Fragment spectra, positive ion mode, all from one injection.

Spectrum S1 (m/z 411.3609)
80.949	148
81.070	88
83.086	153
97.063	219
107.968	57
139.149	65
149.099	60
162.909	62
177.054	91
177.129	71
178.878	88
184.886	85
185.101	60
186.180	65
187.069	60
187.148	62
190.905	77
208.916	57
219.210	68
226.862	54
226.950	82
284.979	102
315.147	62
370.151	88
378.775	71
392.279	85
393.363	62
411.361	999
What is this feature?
Small ions: 139.149 C10H19+, 83.086 C6H11+, 81.070 C6H9+. Elutes at 798 s.

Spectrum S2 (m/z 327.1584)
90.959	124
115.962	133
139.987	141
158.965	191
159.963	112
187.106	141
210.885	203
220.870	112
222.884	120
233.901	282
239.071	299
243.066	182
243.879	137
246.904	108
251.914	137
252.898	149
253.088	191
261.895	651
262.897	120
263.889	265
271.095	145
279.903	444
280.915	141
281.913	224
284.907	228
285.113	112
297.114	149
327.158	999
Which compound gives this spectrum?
Best ion formula, uncertain: C20H23O4+. A better scan would help confirm this. Much of the strong signal is not assigned to this ion. Elutes at 789 s.

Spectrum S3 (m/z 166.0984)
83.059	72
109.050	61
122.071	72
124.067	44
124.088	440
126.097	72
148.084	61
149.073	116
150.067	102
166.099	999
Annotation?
Best ion formula, uncertain: C8H12N3O+. A better scan would help confirm this. Elutes at 795 s.

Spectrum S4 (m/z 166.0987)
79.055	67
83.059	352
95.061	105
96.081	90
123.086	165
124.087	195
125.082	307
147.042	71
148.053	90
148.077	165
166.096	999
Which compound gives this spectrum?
Mass differences fit C2H2O to 124.087. Small ions: 124.087 C6H10N3+, 96.081 C6H10N+, 95.061 C5H7N2+, 79.055 C6H7+. Elutes at 788 s.

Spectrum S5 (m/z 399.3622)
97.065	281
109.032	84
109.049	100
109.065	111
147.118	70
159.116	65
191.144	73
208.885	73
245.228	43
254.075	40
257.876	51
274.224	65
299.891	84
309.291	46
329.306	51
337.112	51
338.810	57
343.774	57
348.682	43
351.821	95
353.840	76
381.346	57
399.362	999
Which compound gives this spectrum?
Ion C28H47O+, likely [M+H]+ of C28H46O; structure open. Elutes at 792 s.

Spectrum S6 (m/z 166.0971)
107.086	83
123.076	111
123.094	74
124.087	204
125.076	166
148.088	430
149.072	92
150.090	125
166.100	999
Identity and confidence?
Mass differences fit C2H2O to 124.087. Small ions: 124.087 C6H10N3+. Elutes at 798 s.

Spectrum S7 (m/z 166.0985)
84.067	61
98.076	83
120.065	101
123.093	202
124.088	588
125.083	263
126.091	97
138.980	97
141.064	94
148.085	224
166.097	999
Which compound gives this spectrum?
Best ion formula, uncertain: C8H12N3O+. A better scan would help confirm this. Elutes at 796 s.

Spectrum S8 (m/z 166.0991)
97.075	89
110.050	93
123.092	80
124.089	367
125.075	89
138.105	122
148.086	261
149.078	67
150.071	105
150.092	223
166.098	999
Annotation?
Mass differences fit CO to 138.105, C2H2O to 124.089, HNCO to 123.092. Small ions: 123.092 C7H11N2+. Elutes at 797 s.

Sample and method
Sample origin: Citrus sinensis
Acquired on: maXis 4G
Preparation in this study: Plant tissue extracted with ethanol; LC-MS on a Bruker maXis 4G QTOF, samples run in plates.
This injection: hlb disease rating: 2; genotype: rootstock: Sour Orange; material: Roots; health: Survivor; strain: Parson Brown
Study: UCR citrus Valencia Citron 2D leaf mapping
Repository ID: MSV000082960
